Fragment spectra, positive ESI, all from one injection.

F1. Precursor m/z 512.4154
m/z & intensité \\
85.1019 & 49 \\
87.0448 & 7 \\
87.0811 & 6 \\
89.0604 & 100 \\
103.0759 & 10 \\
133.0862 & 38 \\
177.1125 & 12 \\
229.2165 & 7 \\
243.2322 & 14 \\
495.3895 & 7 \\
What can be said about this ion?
Tentatively Dodecylheptaglycol, CCCCCCCCCCCCOCCOCCOCCOCCOCCOCCOCCO or a related isomer (C26H54O8, [M+NH4]+). Class: Organooxygen compounds. Retention time: 62 s.
Peak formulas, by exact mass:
- 85.1019 = C6H13+
- 87.0448 = C4H7O2+
- 87.0811 = C5H11O+
- 89.0604 = C4H9O2+
- 103.0759 = C5H11O2+
- 133.0862 = C6H13O3+
- 177.1125 = C8H17O4+
- 229.2165 = C14H29O2+
- 243.2322 = C15H31O2+
- 495.3895 = C26H55O8+ (NH3 lost)

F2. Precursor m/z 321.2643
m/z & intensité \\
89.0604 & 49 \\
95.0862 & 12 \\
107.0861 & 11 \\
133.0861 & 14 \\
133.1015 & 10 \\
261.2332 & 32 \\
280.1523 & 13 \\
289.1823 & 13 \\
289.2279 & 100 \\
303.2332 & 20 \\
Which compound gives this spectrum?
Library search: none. No formula scored well. Fragments with one fitting formula: 107.0861 C8H11+, 95.0862 C7H11+, 89.0604 C4H9O2+. Often a marker: 89.0604 (polyethylene glycol unit); isomers are possible. Retention time: 53 s.

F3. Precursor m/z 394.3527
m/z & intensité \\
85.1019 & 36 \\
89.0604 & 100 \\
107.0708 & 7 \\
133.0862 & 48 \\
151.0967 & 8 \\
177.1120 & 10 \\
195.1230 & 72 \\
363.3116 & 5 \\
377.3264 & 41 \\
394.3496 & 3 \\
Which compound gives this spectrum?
Ion C21H48NO5+, likely [M+NH4]+ of C21H44O5; structure open. Class: Organooxygen compounds. This scan alone may not settle the call. Retention time: 62 s.
Peak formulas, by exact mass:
- 85.1019 = C6H13+
- 107.0708 = C4H11O3+
- 151.0967 = C6H15O4+
- 195.1230 = C8H19O5+
- 363.3116 = C20H43O5+ (CH5N lost)
- 377.3264 = C21H45O5+ (NH3 lost)
Structure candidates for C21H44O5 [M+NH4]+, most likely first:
- 2-[2-[2-(2-tridecoxyethoxy)ethoxy]ethoxy]ethanol, CCCCCCCCCCCCCOCCOCCOCCOCCO (0.35)
- 2-[2-[2-[2-(11-methyldodecoxy)ethoxy]ethoxy]ethoxy]ethanol, CC(C)CCCCCCCCCCOCCOCCOCCOCCO (0.10)
- CCCCCCCCCC(C)CCOCCOCCOCCOCCO (in silico) (0.03)
- not listed (0.52)

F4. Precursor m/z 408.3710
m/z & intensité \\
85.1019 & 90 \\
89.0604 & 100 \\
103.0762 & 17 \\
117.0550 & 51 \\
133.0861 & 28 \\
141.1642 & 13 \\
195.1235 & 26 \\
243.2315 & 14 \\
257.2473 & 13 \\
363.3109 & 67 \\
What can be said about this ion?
Best ion formula, uncertain: C22H50NO5+. Retention time: 63 s.
Peak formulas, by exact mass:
- 85.1019 = C6H13+
- 103.0762 = C5H11O2+
- 117.0550 = C5H9O3+
- 141.1642 = C10H21+
- 195.1235 = C8H19O5+
- 363.3109 = C20H43O5+ (C2H7N lost)
Structure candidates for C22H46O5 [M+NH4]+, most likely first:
- 1-[2-[2-[2-(2-ethoxyethoxy)ethoxy]ethoxy]ethoxy]dodecane, CCCCCCCCCCCCOCCOCCOCCOCCOCC (0.09)
- 2-[2-[2-(2-tetradecoxyethoxy)ethoxy]ethoxy]ethanol, CCCCCCCCCCCCCCOCCOCCOCCOCCO (0.05)
- not listed (0.86)

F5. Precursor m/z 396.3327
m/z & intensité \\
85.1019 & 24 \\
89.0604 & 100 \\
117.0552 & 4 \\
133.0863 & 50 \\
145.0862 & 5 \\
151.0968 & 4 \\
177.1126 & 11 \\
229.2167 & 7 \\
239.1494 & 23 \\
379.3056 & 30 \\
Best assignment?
Tentatively 2-[2-[2-[2-(2-decoxyethoxy)ethoxy]ethoxy]ethoxy]ethanol, CCCCCCCCCCOCCOCCOCCOCCOCCO or a related isomer (C20H42O6, [M+NH4]+). Class: Organooxygen compounds. Retention time: 57 s.
Peak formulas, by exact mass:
- 85.1019 = C6H13+
- 89.0604 = C4H9O2+
- 117.0552 = C5H9O3+
- 133.0863 = C6H13O3+
- 145.0862 = C7H13O3+
- 177.1126 = C8H17O4+
- 239.1494 = C10H23O6+
- 379.3056 = C20H43O6+ (NH3 lost)
Structure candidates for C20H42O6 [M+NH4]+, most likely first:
- 2-[2-[2-[2-(2-decoxyethoxy)ethoxy]ethoxy]ethoxy]ethanol, CCCCCCCCCCOCCOCCOCCOCCOCCO (0.51)
- CCCCC(C)CCCCOCCOCCOCCOCCOCCO (0.06)
- CCCCCCC(C)CCOCCOCCOCCOCCOCCO (0.05)
- CC(C)CCCCCCCOCCOCCOCCOCCOCCO (0.04)
- CCCCCC(C)CCCOCCOCCOCCOCCOCCO (0.04)
- not listed (0.30)

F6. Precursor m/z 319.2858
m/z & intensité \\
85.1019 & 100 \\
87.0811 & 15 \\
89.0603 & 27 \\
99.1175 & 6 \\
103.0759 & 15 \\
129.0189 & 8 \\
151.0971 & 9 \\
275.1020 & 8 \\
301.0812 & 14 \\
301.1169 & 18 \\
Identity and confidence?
Ion C18H39O4+, likely [M+H]+ of C18H38O4; structure open. Retention time: 68 s.
Peak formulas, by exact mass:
- 85.1019 = C6H13+
- 87.0811 = C5H11O+
- 99.1175 = C7H15+
- 103.0759 = C5H11O2+
- 151.0971 = C6H15O4+

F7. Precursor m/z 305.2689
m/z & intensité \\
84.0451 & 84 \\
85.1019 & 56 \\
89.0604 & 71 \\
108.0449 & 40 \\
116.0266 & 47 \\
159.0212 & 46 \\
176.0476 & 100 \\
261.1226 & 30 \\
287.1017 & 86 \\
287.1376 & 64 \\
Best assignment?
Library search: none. No formula scored well. Fragments with one fitting formula: 89.0604 C4H9O2+, 85.1019 C6H13+, 84.0451 C4H6NO+. Often a marker: 89.0604 (polyethylene glycol unit), 84.0451 (glutamate or glutamine fragment); isomers are possible. Retention time: 64 s.

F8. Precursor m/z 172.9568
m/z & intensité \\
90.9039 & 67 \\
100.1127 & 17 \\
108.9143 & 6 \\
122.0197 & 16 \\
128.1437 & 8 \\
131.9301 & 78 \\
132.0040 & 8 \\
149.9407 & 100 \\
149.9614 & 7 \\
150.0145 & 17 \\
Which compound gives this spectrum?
Reads as inorganic or metal-containing ion. Retention time: 75 s.

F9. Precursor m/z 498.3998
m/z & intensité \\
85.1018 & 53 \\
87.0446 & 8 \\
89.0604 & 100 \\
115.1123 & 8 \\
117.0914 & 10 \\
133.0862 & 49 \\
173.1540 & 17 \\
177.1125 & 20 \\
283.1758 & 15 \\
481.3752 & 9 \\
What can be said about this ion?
Tentatively CCCCCCCCCCCOCCOCCOCCOCCOCCOCCOCCO or a related isomer (C25H52O8, [M+NH4]+). Class: Organooxygen compounds. Retention time: 59 s.
Peak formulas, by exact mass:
- 85.1018 = C6H13+
- 87.0446 = C4H7O2+
- 89.0604 = C4H9O2+
- 115.1123 = C7H15O+
- 117.0914 = C6H13O2+
- 133.0862 = C6H13O3+
- 173.1540 = C10H21O2+
- 177.1125 = C8H17O4+
- 283.1758 = C12H27O7+
- 481.3752 = C25H53O8+ (NH3 lost)

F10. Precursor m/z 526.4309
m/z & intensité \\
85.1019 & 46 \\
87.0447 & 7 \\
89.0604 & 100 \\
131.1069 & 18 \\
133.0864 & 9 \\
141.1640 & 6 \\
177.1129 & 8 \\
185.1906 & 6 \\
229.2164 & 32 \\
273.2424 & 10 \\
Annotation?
Tentatively CCCCCCCCCCOCCOCCOCCOCCOCCOCCOCCOC(C)C or a related isomer (C27H56O8, [M+NH4]+). Class: Organooxygen compounds. Retention time: 64 s.
Peak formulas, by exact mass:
- 85.1019 = C6H13+
- 87.0447 = C4H7O2+
- 131.1069 = C7H15O2+
- 141.1640 = C10H21+
- 185.1906 = C12H25O+
- 229.2164 = C14H29O2+
- 273.2424 = C16H33O3+

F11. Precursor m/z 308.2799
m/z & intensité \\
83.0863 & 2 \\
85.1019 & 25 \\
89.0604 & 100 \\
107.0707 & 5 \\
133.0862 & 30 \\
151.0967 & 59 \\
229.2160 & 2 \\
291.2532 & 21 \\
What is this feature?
Tentatively 2-[2-(2-decoxyethoxy)ethoxy]ethanol, CCCCCCCCCCOCCOCCOCCO or a related isomer (C16H34O4, [M+NH4]+). Class: Organooxygen compounds. Retention time: 56 s.
Peak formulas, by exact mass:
- 85.1019 = C6H13+
- 107.0707 = C4H11O3+
- 151.0967 = C6H15O4+
- 291.2532 = C16H35O4+ (NH3 lost)
Structure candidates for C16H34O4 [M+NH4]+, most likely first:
- 2-[2-(2-decoxyethoxy)ethoxy]ethanol, CCCCCCCCCCOCCOCCOCCO (0.56)
- 2-[2-[2-(8-methylnonoxy)ethoxy]ethoxy]ethanol, CC(C)CCCCCCCOCCOCCOCCO (0.11)
- not listed (0.33)

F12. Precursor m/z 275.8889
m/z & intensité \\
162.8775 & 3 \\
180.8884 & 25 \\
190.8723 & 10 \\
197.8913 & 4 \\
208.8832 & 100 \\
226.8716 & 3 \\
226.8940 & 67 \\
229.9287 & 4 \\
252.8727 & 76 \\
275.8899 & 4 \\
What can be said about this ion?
Reads as inorganic or metal-containing ion. Retention time: 86 s.

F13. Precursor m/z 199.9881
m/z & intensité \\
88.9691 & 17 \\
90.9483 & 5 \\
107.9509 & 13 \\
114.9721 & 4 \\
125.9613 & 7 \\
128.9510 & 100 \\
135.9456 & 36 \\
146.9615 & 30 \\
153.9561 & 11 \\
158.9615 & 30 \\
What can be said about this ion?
Reads as inorganic or metal-containing ion. Retention time: 111 s.

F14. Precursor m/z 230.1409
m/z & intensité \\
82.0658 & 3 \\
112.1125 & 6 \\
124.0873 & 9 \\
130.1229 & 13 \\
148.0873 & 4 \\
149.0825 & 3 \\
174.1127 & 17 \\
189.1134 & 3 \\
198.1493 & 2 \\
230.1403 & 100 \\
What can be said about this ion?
Ion formula C12H16N5+; adduct and structure open. This scan alone may not settle the call. Retention time: 68 s.

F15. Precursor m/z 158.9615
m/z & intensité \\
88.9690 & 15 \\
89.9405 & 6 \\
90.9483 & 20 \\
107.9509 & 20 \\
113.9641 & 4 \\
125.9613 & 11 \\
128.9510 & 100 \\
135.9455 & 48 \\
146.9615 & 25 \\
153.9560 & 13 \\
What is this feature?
Reads as inorganic or metal-containing ion. Retention time: 90 s.

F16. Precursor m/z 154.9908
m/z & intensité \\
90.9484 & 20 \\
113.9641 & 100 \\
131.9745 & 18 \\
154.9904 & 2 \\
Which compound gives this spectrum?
Probably not a sample metabolite as such: iron adduct ion, FeC4H7N2O+. Retention time: 69 s.

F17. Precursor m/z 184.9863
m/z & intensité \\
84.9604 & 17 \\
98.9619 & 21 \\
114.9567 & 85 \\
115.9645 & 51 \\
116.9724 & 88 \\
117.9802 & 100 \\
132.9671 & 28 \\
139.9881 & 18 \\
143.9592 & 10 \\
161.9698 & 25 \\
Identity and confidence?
Reads as inorganic or metal-containing ion. Retention time: 66 s.

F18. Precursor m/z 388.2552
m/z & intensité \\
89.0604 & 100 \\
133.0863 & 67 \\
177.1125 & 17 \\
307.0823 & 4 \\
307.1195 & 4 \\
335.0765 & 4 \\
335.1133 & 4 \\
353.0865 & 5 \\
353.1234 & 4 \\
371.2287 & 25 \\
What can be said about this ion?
[M+NH4]+ of C16H34O9, probably Octaethylene glycol, OCCOCCOCCOCCOCCOCCOCCOCCO. Class: Organooxygen compounds. Retention time: 70 s.
Peak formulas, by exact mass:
- 89.0604 = C4H9O2+ (*CCOCCO)
- 133.0863 = C6H13O3+ (*CCOCCOCCO)
- 177.1125 = C8H17O4+ (*CCOCCOCCOCCO)
- 371.2287 = C16H35O9+ (NH3 lost)
Structure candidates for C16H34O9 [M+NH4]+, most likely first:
- Octaethylene glycol, OCCOCCOCCOCCOCCOCCOCCOCCO (0.88)
- not listed (0.12)

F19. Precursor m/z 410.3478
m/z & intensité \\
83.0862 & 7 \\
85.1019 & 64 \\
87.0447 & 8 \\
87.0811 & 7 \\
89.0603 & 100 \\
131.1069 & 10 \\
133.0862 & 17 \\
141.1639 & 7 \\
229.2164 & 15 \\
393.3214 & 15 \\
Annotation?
Tentatively 2-[2-[2-[2-(2-undecoxyethoxy)ethoxy]ethoxy]ethoxy]ethanol, CCCCCCCCCCCOCCOCCOCCOCCOCCO or a related isomer (C21H44O6, [M+NH4]+). Class: Organooxygen compounds. Retention time: 58 s.
Peak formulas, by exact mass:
- 83.0862 = C6H11+
- 85.1019 = C6H13+
- 87.0447 = C4H7O2+
- 87.0811 = C5H11O+
- 131.1069 = C7H15O2+
- 141.1639 = C10H21+
- 393.3214 = C21H45O6+ (NH3 lost)

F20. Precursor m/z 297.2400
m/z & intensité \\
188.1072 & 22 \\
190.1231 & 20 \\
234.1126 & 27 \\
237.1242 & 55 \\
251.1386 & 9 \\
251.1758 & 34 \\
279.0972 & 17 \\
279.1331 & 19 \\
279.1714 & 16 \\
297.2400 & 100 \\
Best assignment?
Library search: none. No formula scored well. Retention time: 65 s.

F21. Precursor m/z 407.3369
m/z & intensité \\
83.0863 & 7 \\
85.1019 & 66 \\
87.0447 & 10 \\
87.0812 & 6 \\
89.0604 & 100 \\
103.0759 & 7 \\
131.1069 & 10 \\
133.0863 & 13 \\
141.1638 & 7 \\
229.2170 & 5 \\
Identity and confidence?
Tentatively Laureth-5, CCCCCCCCCCCCOCCOCCOCCOCCOCCO or a related isomer (C22H46O6, [M+H]+). Class: Organooxygen compounds. Retention time: 62 s.
Peak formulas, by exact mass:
- 83.0863 = C6H11+
- 85.1019 = C6H13+
- 87.0447 = C4H7O2+
- 87.0812 = C5H11O+
- 103.0759 = C5H11O2+
- 131.1069 = C7H15O2+
- 141.1638 = C10H21+
- 229.2170 = C14H29O2+

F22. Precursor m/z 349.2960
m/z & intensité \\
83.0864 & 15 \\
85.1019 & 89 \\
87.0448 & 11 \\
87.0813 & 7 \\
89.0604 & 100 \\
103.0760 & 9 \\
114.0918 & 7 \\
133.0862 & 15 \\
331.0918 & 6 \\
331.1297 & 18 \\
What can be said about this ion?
Ion C19H41O5+, likely [M+H]+ of C19H40O5; structure open. Class: Organooxygen compounds. Retention time: 66 s.
Peak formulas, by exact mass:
- 83.0864 = C6H11+
- 85.1019 = C6H13+
- 87.0448 = C4H7O2+
- 87.0813 = C5H11O+
- 103.0760 = C5H11O2+
Structure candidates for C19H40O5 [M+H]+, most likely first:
- CCCCCCCCCCOCCOCCOCCOCC(C)O (in silico) (0.08)
- CCCCCCCCCCOCC(C)OCCOCCOCCO (in silico) (0.03)
- CCCCCCCCCCOCCOCCOCCOCCCO (in silico) (0.03)
- not listed (0.86)

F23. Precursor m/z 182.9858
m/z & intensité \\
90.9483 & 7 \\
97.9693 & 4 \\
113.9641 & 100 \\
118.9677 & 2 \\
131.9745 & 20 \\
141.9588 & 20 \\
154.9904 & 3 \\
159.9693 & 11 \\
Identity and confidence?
Reads as inorganic or metal-containing ion. Retention time: 68 s.

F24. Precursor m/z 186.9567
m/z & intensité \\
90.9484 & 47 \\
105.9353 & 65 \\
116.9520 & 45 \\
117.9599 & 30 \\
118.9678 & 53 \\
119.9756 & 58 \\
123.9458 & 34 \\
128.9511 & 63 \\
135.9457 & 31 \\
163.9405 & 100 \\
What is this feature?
Reads as inorganic or metal-containing ion. Retention time: 80 s.

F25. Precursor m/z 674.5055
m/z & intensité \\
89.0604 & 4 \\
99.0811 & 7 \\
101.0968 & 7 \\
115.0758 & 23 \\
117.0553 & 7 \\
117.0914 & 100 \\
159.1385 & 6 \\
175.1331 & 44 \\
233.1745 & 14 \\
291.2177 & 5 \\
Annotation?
[M+NH4]+ of C33H68O12, probably PPG (11), CC(O)COC(C)COC(C)COC(C)COC(C)COC(C)COC(C)COC(C)COC(C)COC(C)COC(C)CO. Class: Organooxygen compounds. Retention time: 54 s.
Peak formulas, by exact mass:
- 89.0604 = C4H9O2+ (*COC(C)CO)
- 99.0811 = C6H11O+
- 101.0968 = C6H13O+
- 115.0758 = C6H11O2+
- 117.0553 = C5H9O3+
- 117.0914 = C6H13O2+
- 159.1385 = C9H19O2+
- 175.1331 = C9H19O3+
- 233.1745 = C12H25O4+
- 291.2177 = C15H31O5+
Structure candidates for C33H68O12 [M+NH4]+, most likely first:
- PPG (11), CC(O)COC(C)COC(C)COC(C)COC(C)COC(C)COC(C)COC(C)COC(C)COC(C)COC(C)CO (0.70)
- not listed (0.30)

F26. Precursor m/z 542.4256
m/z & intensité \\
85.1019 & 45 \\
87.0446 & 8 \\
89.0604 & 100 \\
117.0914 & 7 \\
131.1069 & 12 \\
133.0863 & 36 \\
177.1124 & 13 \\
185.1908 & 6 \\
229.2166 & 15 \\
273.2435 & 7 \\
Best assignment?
Tentatively CCCCCCCCCCCOCCOCCOCCOCCOCCOCCOCCOCCO or a related isomer (C27H56O9, [M+NH4]+). Class: Organooxygen compounds. Retention time: 58 s.
Peak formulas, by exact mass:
- 85.1019 = C6H13+
- 87.0446 = C4H7O2+
- 89.0604 = C4H9O2+
- 117.0914 = C6H13O2+
- 131.1069 = C7H15O2+
- 133.0863 = C6H13O3+
- 177.1124 = C8H17O4+
- 185.1908 = C12H25O+
- 229.2166 = C14H29O2+
- 273.2435 = C16H33O3+

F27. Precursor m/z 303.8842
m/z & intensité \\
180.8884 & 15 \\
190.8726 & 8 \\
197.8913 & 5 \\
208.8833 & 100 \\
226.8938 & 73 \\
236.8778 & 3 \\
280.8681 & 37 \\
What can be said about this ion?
Reads as inorganic or metal-containing ion. Retention time: 97 s.

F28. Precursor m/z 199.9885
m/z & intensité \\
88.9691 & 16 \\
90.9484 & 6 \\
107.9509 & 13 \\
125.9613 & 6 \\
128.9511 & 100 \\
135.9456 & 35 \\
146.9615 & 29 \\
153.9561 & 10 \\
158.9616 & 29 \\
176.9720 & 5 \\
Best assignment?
Reads as inorganic or metal-containing ion. Retention time: 79 s.

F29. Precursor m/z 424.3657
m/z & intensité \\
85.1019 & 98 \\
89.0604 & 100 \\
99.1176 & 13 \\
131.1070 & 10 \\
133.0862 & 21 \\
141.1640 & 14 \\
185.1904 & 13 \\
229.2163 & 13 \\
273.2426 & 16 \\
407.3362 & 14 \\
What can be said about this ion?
[M+NH4]+ of C22H46O6; probably Laureth-5, CCCCCCCCCCCCOCCOCCOCCOCCOCCO or a near isomer. Class: Organooxygen compounds. Retention time: 66 s.
Peak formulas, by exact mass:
- 85.1019 = C6H13+
- 99.1176 = C7H15+
- 131.1070 = C7H15O2+
- 141.1640 = C10H21+
- 185.1904 = C12H25O+
- 229.2163 = C14H29O2+
- 407.3362 = C22H47O6+ (NH3 lost)

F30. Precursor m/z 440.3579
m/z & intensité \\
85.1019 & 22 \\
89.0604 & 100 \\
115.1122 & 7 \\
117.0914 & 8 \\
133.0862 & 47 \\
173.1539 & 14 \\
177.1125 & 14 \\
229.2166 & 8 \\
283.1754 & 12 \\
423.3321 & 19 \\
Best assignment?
Tentatively CCCCCCCCCCOCCOCCOCCOCCOCCOCCO or a related isomer (C22H46O7, [M+NH4]+). Class: Organooxygen compounds. Retention time: 55 s.
Peak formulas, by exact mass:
- 85.1019 = C6H13+
- 89.0604 = C4H9O2+
- 115.1122 = C7H15O+
- 117.0914 = C6H13O2+
- 133.0862 = C6H13O3+
- 173.1539 = C10H21O2+
- 177.1125 = C8H17O4+
- 229.2166 = C14H29O2+
- 283.1754 = C12H27O7+
- 423.3321 = C22H47O7+ (NH3 lost)
Structure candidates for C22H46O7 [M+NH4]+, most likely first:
- CCCCCCCCCCOCCOCCOCCOCCOCCOCCO (0.27)
- CC(C)CCCCCCCOCCOCCOCCOCCOCCOCCO (0.06)
- not listed (0.67)

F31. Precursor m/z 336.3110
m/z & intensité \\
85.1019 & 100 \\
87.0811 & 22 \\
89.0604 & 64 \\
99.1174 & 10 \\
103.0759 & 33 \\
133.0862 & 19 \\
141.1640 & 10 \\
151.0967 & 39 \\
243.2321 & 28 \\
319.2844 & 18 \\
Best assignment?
Tentatively Triethylene Glycol Monododecyl Ether, CCCCCCCCCCCCOCCOCCOCCO or a related isomer (C18H38O4, [M+NH4]+). Class: Organooxygen compounds. Retention time: 63 s.
Peak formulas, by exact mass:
- 85.1019 = C6H13+
- 87.0811 = C5H11O+
- 99.1174 = C7H15+
- 103.0759 = C5H11O2+
- 141.1640 = C10H21+
- 151.0967 = C6H15O4+
- 243.2321 = C15H31O2+ (C3H11NO2 lost)
- 319.2844 = C18H39O4+ (NH3 lost)

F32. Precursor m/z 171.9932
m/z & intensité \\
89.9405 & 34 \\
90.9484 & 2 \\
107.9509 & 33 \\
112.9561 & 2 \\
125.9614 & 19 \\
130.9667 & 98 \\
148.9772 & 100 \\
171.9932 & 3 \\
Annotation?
Reads as inorganic or metal-containing ion. Retention time: 90 s.

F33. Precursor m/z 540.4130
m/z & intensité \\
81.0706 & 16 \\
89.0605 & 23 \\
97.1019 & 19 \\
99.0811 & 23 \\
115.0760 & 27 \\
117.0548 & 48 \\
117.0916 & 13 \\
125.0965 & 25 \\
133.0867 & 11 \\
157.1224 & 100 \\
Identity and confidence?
Ion C27H58NO9+, likely [M+NH4]+ of C27H54O9; structure open. Class: Organooxygen compounds. This scan alone may not settle the call. Retention time: 55 s.
Peak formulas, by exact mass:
- 81.0706 = C6H9+
- 89.0605 = C4H9O2+
- 97.1019 = C7H13+
- 99.0811 = C6H11O+
- 115.0760 = C6H11O2+
- 117.0548 = C5H9O3+
- 117.0916 = C6H13O2+
- 125.0965 = C8H13O+
- 133.0867 = C6H13O3+
- 157.1224 = C9H17O2+
Structure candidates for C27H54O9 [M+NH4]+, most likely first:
- C=CCOCC(C)OCC(C)OCC(C)OCC(C)OCC(C)OCC(C)OCC(C)OCC(C)O (in silico) (0.17)
- not listed (0.83)

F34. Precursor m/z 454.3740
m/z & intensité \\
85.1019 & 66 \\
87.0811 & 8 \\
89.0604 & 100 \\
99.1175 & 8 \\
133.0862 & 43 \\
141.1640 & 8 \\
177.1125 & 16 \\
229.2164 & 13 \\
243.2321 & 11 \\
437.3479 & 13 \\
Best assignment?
Tentatively CCCCCCCCCCCOCCOCCOCCOCCOCCOCCO or a related isomer (C23H48O7, [M+NH4]+). Class: Organooxygen compounds. Retention time: 58 s.
Peak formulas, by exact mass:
- 85.1019 = C6H13+
- 87.0811 = C5H11O+
- 89.0604 = C4H9O2+
- 99.1175 = C7H15+
- 133.0862 = C6H13O3+
- 141.1640 = C10H21+
- 177.1125 = C8H17O4+
- 229.2164 = C14H29O2+
- 243.2321 = C15H31O2+
- 437.3479 = C23H49O7+ (NH3 lost)

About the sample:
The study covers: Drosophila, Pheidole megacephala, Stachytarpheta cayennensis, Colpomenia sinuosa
MS platform: Q Exactive
Sample: extract: methanol (100%); method: C18 reverse phase, positive mode, Q Exactive; latitude and longitude as deposited: 21.63 N, 158.05 W; material: seawater dissolved organic matter
Data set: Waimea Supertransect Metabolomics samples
